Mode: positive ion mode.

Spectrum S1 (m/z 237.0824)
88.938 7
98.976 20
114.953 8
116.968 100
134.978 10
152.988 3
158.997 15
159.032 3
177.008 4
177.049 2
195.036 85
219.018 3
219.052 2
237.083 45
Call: Reads as calcium adduct ion (CaC8H21O3S+). Estimated probability 0.93. tR 6 s.

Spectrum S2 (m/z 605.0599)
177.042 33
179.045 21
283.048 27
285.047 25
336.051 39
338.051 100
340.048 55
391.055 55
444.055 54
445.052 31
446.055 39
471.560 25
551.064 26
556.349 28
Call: Likely inorganic or metal-containing ion. A better scan would help confirm this. Estimated probability 0.76. tR 22 s.

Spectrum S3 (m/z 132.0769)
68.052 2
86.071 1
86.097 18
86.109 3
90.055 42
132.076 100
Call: [M+H]+ of C4H9N3O2, probably Creatine, CN(CC(=O)O)C(=N)N. Estimated probability 0.87. tR 23 s.
Ranked candidates for C4H9N3O2 [M+H]+: Creatine, CN(CC(=O)O)C(=N)N, p=87%; something else, p=13%

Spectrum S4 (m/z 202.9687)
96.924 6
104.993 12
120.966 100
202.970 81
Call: Reads as salt cluster ion (C2H6O6PNa2+). Estimated probability 0.97. tR 23 s.

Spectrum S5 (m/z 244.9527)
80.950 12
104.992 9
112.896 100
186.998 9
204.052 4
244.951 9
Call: Likely inorganic or metal-containing ion. Estimated probability 0.80. tR 23 s.

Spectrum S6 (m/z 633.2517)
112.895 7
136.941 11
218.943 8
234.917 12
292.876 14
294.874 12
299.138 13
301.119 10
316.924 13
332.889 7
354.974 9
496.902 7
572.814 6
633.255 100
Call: Ion formula C33H37N4O9+; adduct and structure open. A better scan would help confirm this. tR 24 s.

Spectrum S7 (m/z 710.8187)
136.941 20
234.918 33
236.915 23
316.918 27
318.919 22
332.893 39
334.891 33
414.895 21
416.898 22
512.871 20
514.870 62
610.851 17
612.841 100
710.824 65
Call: Reads as salt cluster ion (C9H13O20PNa7K2+). Estimated probability 0.53. tR 26 s.

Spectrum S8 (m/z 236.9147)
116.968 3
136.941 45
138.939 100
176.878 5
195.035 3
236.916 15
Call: Likely inorganic or metal-containing ion. Estimated probability 0.80. tR 28 s.

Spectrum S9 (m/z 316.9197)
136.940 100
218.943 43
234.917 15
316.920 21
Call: Reads as salt cluster ion (C4H9O8PNaK2+). Estimated probability 0.97. tR 28 s.

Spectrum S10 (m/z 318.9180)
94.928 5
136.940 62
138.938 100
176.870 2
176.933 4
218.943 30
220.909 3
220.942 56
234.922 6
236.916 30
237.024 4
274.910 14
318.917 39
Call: Likely inorganic or metal-containing ion. Estimated probability 0.80. tR 28 s.

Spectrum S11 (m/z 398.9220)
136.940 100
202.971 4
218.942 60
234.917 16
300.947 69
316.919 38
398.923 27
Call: Likely inorganic or metal-containing ion. Estimated probability 0.80. tR 28 s.

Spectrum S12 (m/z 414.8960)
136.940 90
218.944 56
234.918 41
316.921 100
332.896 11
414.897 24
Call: Likely inorganic or metal-containing ion. Estimated probability 0.80. tR 28 s.

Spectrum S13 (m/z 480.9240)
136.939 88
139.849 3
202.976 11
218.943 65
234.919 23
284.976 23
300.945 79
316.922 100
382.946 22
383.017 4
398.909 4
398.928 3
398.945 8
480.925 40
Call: Likely inorganic or metal-containing ion. Estimated probability 0.80. tR 29 s.

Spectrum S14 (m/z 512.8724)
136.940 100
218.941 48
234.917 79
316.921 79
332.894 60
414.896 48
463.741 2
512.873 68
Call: Likely inorganic or metal-containing ion. Estimated probability 0.80. tR 29 s.

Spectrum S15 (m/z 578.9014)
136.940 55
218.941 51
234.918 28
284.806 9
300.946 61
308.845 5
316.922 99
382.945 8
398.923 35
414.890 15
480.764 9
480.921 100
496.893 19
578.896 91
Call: Likely inorganic or metal-containing ion. Estimated probability 0.80. tR 29 s.

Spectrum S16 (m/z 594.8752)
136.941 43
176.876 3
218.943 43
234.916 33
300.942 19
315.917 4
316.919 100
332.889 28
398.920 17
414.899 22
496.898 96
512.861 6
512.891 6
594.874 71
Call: Likely inorganic or metal-containing ion. Estimated probability 0.80. tR 29 s.

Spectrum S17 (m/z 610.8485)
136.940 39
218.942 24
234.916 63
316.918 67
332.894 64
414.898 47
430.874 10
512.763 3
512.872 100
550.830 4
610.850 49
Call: Likely inorganic or metal-containing ion. Estimated probability 0.80. tR 29 s.

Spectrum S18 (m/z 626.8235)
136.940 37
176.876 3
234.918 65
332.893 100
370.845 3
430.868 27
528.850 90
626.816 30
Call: Likely inorganic or metal-containing ion. Estimated probability 0.80. tR 29 s.

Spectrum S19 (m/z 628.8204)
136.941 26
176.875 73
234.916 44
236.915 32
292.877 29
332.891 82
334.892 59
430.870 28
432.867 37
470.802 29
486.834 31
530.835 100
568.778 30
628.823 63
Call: Likely inorganic or metal-containing ion. Estimated probability 0.80. tR 30 s.

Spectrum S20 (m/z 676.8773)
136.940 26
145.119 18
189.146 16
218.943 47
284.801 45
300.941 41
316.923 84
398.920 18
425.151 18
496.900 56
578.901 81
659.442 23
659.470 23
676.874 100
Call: Likely inorganic or metal-containing ion. Estimated probability 0.80. tR 30 s.

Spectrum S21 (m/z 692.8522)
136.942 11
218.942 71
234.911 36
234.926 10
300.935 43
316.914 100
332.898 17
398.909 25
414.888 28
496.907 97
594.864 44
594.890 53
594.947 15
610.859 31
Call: Likely inorganic or metal-containing ion. A better scan would help confirm this. Estimated probability 0.78. tR 30 s.

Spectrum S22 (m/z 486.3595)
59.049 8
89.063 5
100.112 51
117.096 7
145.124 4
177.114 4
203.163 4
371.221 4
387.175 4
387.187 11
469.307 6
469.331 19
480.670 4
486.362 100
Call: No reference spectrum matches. Formula: undetermined. By mass alone: 100.112 C6H14N+, 59.049 C3H7O+. tR 34 s.

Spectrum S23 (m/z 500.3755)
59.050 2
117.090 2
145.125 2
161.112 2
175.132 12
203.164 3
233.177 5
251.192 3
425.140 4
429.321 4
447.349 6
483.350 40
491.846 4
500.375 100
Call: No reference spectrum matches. Formula: undetermined. Mass differences fit NH3 to 483.350. By mass alone: 59.050 C3H7O+. tR 34 s.

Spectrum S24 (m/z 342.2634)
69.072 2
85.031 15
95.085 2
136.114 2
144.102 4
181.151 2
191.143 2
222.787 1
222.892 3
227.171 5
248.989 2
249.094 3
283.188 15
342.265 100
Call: Tentative composition C19H36NO4+. tR 35 s.

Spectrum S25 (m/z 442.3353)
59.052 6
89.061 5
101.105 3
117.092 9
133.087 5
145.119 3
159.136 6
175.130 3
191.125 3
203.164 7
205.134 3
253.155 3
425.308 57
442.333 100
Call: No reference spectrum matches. Candidate ion formulas, none certain: C25H48NO3S+, score 0.09. By mass alone: 117.092 C6H13O2+, 89.061 C4H9O2+. tR 36 s.

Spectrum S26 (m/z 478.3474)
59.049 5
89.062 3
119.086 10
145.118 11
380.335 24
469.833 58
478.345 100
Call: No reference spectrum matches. Formula: undetermined. By mass alone: 119.086 C9H11+, 59.049 C3H7O+. tR 36 s.

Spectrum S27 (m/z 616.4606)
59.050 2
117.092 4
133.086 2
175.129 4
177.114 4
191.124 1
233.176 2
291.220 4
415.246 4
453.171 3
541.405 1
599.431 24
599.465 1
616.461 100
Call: Tentative composition C30H66NO11+. A better scan would help confirm this. tR 37 s.

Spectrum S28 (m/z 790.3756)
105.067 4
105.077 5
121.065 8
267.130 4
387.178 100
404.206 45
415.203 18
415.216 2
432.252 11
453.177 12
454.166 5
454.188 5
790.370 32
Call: Likely formula C22H26O6 ([2M+NH4]+, ion C44H56NO12+). This ion alone may not settle the call. Estimated probability 0.71. tR 37 s.

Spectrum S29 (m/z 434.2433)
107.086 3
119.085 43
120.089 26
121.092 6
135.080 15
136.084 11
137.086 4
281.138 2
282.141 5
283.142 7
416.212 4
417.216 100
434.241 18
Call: Tentative composition C26H32N3O3+. A better scan would help confirm this. Estimated probability 0.72. tR 38 s.

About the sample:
Source: Homo sapiens
Time: baseline
Material: serum
Treatment: before aromatase inhibitor therapy
Method: positive mode
Clinical group: no significant arthralgia, stayed on therapy
Dataset: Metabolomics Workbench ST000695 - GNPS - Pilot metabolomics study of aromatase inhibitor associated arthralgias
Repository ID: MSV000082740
